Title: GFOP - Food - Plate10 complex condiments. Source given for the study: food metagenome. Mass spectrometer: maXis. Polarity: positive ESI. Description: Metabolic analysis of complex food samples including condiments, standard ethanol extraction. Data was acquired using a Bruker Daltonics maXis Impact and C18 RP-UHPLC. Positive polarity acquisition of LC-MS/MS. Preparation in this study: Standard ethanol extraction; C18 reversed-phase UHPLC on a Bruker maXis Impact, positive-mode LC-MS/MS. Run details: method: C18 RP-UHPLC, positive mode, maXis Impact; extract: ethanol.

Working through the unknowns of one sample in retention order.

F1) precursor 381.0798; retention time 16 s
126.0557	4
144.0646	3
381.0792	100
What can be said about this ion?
Reads as inorganic or metal-containing ion. This scan alone may not settle the call. (p = 0.78)

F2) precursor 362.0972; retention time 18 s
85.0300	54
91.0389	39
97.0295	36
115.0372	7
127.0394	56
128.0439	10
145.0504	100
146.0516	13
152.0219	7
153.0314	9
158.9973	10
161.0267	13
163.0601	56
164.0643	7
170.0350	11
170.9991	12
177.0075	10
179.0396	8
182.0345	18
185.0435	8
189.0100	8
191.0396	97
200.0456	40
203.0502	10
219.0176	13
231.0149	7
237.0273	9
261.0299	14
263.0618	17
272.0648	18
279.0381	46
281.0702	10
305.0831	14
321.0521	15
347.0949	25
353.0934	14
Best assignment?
Mass differences fit C6H10O5 to 200.0456, C6H12O6 to 182.0345. Small ions: 97.0295 C5H5O2+, 91.0389 C3H7O3+. No confident formula. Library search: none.

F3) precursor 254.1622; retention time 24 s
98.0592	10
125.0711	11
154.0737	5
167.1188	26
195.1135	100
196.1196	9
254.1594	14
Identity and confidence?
Tentatively Verpacamide A, NC(N)=NCCCC1NC(=O)C2CCCN2C1=O or a related isomer (C11H19N5O2, [M+H]+). Likely class: Carboxylic acids and derivatives. (p = 0.68).
Candidates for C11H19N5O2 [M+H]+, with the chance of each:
- Verpacamide A, NC(N)=NCCCC1NC(=O)C2CCCN2C1=O, p=0.68
- none of these, p=0.32
